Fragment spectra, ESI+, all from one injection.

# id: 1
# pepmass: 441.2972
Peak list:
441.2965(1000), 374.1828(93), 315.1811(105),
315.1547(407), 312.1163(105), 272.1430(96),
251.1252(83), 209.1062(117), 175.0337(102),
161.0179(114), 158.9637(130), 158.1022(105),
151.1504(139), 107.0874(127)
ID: Tentative composition C26H42NaO4+. This scan alone may not settle the call. Eluted at 22.0 min.

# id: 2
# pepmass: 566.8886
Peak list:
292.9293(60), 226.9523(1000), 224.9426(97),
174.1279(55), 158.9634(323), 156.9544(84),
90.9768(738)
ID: Likely inorganic or metal-containing ion. Estimated probability 0.80. Eluted at 22.1 min.

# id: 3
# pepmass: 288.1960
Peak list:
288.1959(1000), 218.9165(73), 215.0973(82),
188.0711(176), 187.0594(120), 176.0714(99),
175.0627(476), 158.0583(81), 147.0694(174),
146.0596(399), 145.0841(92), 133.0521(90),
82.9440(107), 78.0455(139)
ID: The ion is C18H26NO2+. This scan alone may not settle the call. Estimated probability 0.93. Eluted at 22.1 min.
Annotated peaks: 78.0455: C6H6+• | 133.0521: C8H7NO+• | 146.0596: C9H8NO+ | 175.0627: C10H9NO2+• | 176.0714: C10H10NO2+ | 188.0711: C11H10NO2+ | 288.1959: C18H26NO2+ (precursor)

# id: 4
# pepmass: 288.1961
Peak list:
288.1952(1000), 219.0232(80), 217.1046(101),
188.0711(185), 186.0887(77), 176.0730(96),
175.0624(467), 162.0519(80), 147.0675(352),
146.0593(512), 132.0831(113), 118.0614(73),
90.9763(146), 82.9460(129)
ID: The ion is C18H26NO2+. This scan alone may not settle the call. Estimated probability 0.93. Eluted at 22.0 min.
Annotated peaks: 146.0593: C9H8NO+ | 147.0675: C9H9NO+• | 175.0624: C10H9NO2+• | 188.0711: C11H10NO2+ | 288.1952: C18H26NO2+ (precursor)

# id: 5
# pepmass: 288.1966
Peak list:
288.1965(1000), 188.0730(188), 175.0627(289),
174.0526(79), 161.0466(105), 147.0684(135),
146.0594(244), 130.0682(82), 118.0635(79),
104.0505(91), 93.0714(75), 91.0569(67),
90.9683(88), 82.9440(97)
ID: The ion is C18H26NO2+. Eluted at 22.1 min.

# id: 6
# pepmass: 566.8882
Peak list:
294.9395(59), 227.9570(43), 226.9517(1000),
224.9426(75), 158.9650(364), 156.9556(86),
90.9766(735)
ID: Likely inorganic or metal-containing ion. Estimated probability 0.80. Eluted at 22.1 min.

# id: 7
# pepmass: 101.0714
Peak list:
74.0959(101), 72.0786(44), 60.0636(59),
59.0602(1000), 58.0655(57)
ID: C4H9N2O+; most likely C4H8N2O as [M+H]+. No structure assigned. Class: Carboxylic acids and derivatives. Estimated probability 0.81. Eluted at 21.9 min.
Annotated peaks: 58.0655: C3H8N+ | 59.0602: C2H7N2+
Chance of each structure for C4H8N2O [M+H]+: N-(1-aminoethylidene)acetamide, CC(=O)N=C(C)N: 20% | N-(methyliminomethyl)acetamide, CN=CNC(C)=O: 5% | other: 75%

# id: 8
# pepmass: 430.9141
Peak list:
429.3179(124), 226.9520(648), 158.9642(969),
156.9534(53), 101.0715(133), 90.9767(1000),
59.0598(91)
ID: Probably not a sample metabolite as such: salt cluster ion, C6H6O12Na7+. Estimated probability 0.84. Eluted at 22.0 min.

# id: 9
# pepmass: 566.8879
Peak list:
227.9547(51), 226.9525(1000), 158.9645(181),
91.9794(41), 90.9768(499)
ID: Likely inorganic or metal-containing ion. Estimated probability 0.80. Eluted at 22.1 min.

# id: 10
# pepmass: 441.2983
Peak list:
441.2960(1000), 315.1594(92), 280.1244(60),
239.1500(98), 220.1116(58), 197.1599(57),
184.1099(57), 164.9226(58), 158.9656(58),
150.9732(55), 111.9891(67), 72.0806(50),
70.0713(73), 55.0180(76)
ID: Tentative composition C26H42NaO4+. This scan alone may not settle the call. Eluted at 21.9 min.

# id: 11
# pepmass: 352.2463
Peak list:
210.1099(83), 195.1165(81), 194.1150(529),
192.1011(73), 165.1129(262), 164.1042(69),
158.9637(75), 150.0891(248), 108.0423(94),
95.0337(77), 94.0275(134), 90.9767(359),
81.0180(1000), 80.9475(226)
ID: C18H35NNaO4+; most likely C18H35NO4 as [M+Na]+. No structure assigned. Estimated probability 0.74. Eluted at 22.0 min.
Annotated peaks: 81.0180: CH5O4+ | 95.0337: C2H7O4+ | 108.0423: C4H7NNaO+ | 150.0891: C7H13NNaO+ | 164.1042: C8H15NNaO+ | 165.1129: C7H17O4+ | 194.1150: C9H17NNaO2+ | 210.1099: C9H17NNaO3+
Chance of each structure for C18H35NO4 [M+Na]+: CCCCCCCCC1OOC(CCCCCCCC(N)=O)O1 (in silico): 19% | other: 81%

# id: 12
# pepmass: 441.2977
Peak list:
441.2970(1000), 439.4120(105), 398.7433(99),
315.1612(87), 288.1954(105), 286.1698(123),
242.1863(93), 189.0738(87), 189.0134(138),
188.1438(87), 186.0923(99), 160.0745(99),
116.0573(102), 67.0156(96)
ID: Tentative composition C26H42NaO4+. This scan alone may not settle the call. Eluted at 22.0 min.

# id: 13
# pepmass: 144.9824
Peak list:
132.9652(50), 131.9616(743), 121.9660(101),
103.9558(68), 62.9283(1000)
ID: Likely inorganic or metal-containing ion. Estimated probability 0.80. Eluted at 21.9 min.

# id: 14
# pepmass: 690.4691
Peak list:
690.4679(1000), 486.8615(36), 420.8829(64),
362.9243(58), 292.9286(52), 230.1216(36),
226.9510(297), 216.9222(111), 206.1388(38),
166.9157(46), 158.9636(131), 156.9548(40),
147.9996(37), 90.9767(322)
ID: Formula: undetermined. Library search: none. Eluted at 21.9 min.

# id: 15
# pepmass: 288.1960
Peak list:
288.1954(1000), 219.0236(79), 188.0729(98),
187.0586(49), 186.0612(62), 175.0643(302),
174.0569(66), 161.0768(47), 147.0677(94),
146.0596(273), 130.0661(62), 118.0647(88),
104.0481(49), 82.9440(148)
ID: The ion is C18H26NO2+. This scan alone may not settle the call. Eluted at 22.0 min.

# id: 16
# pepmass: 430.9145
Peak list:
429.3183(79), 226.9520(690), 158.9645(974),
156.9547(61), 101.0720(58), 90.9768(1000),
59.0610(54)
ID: Probably not a sample metabolite as such: salt cluster ion, C6H6O12Na7+. Estimated probability 0.84. Eluted at 22.0 min.

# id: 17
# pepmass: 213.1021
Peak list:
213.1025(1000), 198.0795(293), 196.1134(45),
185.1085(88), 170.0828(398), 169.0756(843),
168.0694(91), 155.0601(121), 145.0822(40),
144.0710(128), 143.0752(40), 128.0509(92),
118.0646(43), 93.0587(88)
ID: [M+H]+ of C13H12N2O; a weak lead is Harmine, COc1ccc2c(c1)[nH]c1c(C)nccc12 or something close to it. This scan alone may not settle the call. Estimated probability 0.59. Eluted at 21.9 min.
Annotated peaks: 118.0646: C8H8N+ | 155.0601: C10H7N2+ | 169.0756: C11H9N2+ | 198.0795: C12H10N2O+• | 213.1025: C13H13N2O+ (precursor)
Chance of each structure for C13H12N2O [M+H]+: Harmine, COc1ccc2c(c1)[nH]c1c(C)nccc12: 39% | 6-Methoxyharman, COc1ccc2[nH]c3c(C)nccc3c2c1: 6% | other: 55%

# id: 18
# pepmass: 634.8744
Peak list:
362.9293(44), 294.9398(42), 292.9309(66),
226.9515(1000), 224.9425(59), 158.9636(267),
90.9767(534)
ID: Likely inorganic or metal-containing ion. Estimated probability 0.80. Eluted at 22.1 min.

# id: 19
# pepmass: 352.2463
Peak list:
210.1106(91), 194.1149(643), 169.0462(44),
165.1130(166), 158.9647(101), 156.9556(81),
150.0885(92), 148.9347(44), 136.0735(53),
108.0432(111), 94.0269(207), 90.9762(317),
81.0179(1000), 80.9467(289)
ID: C18H35NNaO4+; most likely C18H35NO4 as [M+Na]+. No structure assigned. Estimated probability 0.74. Eluted at 22.0 min.
Annotated peaks: 81.0179: CH5O4+ | 94.0269: C3H5NNaO+ | 136.0735: C6H11NNaO+ | 150.0885: C7H13NNaO+ | 165.1130: C7H17O4+ | 194.1149: C9H17NNaO2+ | 210.1106: C9H17NNaO3+
Chance of each structure for C18H35NO4 [M+Na]+: CCCCCCCCC1OOC(CCCCCCCC(N)=O)O1 (in silico): 18% | other: 82%

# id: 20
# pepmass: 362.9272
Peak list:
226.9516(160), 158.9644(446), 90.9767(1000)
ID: Probably not a sample metabolite as such: salt cluster ion, C5H5O10Na6+. Estimated probability 0.94. Eluted at 21.9 min.

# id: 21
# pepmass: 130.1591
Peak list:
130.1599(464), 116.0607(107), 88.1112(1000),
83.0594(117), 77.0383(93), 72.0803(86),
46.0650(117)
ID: The ion is C8H20N+. Class: Organonitrogen compounds. This scan alone may not settle the call. Estimated probability 0.98. Eluted at 22.1 min.
Annotated peaks: 46.0650: C2H8N+ | 72.0803: C4H10N+ | 88.1112: C5H14N+ | 130.1599: C8H20N+ (precursor)

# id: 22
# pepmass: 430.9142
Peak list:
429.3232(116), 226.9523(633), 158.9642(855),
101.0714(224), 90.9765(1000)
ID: Probably not a sample metabolite as such: salt cluster ion, C6H6O12Na7+. Estimated probability 0.84. Eluted at 22.0 min.

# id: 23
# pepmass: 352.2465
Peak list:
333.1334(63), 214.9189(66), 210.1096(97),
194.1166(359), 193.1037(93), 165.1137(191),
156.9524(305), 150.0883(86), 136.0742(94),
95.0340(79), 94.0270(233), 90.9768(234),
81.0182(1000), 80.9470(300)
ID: Tentative composition C18H35NNaO4+. Eluted at 22.0 min.

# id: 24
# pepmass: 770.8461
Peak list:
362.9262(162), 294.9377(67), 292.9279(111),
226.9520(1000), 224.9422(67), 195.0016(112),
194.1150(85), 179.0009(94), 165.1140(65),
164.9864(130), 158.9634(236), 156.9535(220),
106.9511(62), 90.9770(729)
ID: Probably not a sample metabolite as such: salt cluster ion, C8H15O23P2Na10+. Estimated probability 0.74. Eluted at 21.9 min.

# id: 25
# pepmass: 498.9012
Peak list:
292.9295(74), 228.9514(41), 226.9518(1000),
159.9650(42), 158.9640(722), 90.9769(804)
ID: Probably not a sample metabolite as such: salt cluster ion, C7H3O10F6Na6+. Estimated probability 0.96. Eluted at 22.1 min.

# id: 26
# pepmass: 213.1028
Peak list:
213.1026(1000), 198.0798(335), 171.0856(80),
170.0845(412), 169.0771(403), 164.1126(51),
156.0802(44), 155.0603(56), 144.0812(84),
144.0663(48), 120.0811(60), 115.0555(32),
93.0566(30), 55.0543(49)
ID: Likely Harmine, COc1ccc2c(c1)[nH]c1c(C)nccc12 (C13H12N2O, [M+H]+). Class: Harmala alkaloids. Estimated probability 0.85. Eluted at 21.9 min.
Annotated peaks: 55.0543: C4H7+ | 120.0811: C8H10N+ | 144.0812: C10H10N+ | 155.0603: C10H7N2+ | 156.0802: C11H10N+ | 170.0845: C11H10N2+• | 198.0798: C12H10N2O+• | 213.1026: C13H13N2O+ (precursor)
Chance of each structure for C13H12N2O [M+H]+: Harmine, COc1ccc2c(c1)[nH]c1c(C)nccc12: 85% | other: 15%

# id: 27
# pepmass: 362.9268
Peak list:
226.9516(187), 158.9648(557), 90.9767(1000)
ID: Probably not a sample metabolite as such: salt cluster ion, C5H5O10Na6+. Estimated probability 0.94. Eluted at 22.0 min.

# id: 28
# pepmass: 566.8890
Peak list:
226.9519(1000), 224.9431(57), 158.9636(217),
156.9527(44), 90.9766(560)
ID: Likely inorganic or metal-containing ion. Estimated probability 0.80. Eluted at 22.1 min.

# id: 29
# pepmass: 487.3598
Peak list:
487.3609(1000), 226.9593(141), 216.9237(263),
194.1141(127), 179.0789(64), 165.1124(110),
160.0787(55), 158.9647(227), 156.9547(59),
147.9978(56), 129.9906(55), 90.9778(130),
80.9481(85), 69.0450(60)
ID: Fragments with one fitting formula: 165.1124 C7H17O4+, 69.0450 C3H5N2+. Formula: undetermined. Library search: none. Eluted at 22.1 min.

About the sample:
Source: Pseudomonas aeruginosa
MS platform: timsTOF Pro
Medium: LB medium
Time: grown to OD600 about 2
Strain: isolate F2030
Material: bacterial cell pellet
Extract: methanol
Method: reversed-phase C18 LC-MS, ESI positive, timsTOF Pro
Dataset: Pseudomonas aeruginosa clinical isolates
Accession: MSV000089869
